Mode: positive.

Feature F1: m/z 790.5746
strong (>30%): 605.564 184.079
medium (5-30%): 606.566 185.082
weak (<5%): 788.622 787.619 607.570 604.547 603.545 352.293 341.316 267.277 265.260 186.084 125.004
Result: Tentative composition C46H81NO7P+. This scan alone may not settle the call. Some main peaks are unassigned, so the spectrum may be mixed. tR 711 s.

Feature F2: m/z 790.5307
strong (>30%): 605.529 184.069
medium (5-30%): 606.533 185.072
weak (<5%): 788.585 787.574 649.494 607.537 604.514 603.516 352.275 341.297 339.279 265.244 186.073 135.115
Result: Tentative composition C45H77NO8P+. This scan alone may not settle the call. Some main peaks are unassigned, so the spectrum may be mixed. tR 717 s.

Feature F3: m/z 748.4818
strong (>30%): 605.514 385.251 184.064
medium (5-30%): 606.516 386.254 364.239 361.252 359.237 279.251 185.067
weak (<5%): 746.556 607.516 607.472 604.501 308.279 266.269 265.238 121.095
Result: Tentative composition C42H71NO8P+. tR 727 s.
Peak assignments: 359.237 = C26H31O+; 605.514 = C38H69O5+; 607.472 = C40H63O4+

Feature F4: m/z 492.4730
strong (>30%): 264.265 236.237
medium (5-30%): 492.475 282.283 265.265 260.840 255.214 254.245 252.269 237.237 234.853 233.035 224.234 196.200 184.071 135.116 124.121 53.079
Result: Composition C32H62NO2+; not identified further. This scan alone may not settle the call. tR 737 s.
Peak assignments: 135.116 = C10H15+; 236.237 = C16H30N+; 252.269 = C17H34N+; 254.245 = C16H32NO+; 492.475 = C32H62NO2+ precursor

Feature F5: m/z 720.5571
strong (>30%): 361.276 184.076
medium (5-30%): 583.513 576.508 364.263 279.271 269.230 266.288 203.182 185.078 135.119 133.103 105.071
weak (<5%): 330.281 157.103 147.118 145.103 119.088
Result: Probably PC 31:0, C39H78NO8P, as [M+H]+. This scan alone may not settle the call. tR 744 s.
Peak assignments: 184.076 = C12H10NO+; 576.508 = C33H71NO4P+

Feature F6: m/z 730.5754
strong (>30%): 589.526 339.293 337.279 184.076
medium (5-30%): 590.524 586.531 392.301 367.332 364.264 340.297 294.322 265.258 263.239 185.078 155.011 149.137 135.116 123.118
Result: Tentative composition C41H81NO7P+. Class: Glycerophospholipids. tR 749 s.
Peak assignments: 135.116 = C10H15+; 184.076 = C12H10NO+; 364.264 = C25H34NO+; 367.332 = C27H43+; 586.531 = C35H73NO3P+; 590.524 = C34H73NO4P+

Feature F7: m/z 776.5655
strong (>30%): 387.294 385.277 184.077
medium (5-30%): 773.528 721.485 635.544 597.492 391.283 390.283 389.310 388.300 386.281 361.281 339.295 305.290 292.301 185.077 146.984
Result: Not annotated. tR 751 s.

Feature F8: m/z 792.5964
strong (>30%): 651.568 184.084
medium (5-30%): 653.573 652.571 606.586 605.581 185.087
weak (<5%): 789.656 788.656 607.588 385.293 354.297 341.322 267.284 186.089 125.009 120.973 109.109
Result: Tentative composition C46H83NO7P+. tR 756 s.
Peak assignments: 341.322 = C25H41+; 651.568 = C44H75O3+

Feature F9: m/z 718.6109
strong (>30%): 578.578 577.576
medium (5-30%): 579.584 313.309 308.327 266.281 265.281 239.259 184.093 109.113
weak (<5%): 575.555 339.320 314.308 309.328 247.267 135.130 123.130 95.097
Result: Formula candidates: C48H80NO3+ (score 0.40, explains 51%). tR 770 s.

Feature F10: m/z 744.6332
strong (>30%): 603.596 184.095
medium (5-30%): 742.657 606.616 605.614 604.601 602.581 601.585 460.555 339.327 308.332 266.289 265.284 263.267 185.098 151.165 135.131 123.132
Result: Formula candidates: C43H86NO8+ (score 0.58, explains 56%). Top candidate: [M+H]+ of C43H85NO8. If C43H86NO8+: assigned ions: 606.616 C40H80NO2+, 604.601 C40H78NO2+, 602.581 C40H76NO2+, 601.585 C41H77O2+, 339.327 C22H43O2+, 308.332 C21H42N+, 184.095 C9H14NO3+. tR 771 s.

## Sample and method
Sample origin: Homo sapiens
Instrument: maXis
Run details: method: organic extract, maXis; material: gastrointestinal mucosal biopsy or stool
Study: Human dataset
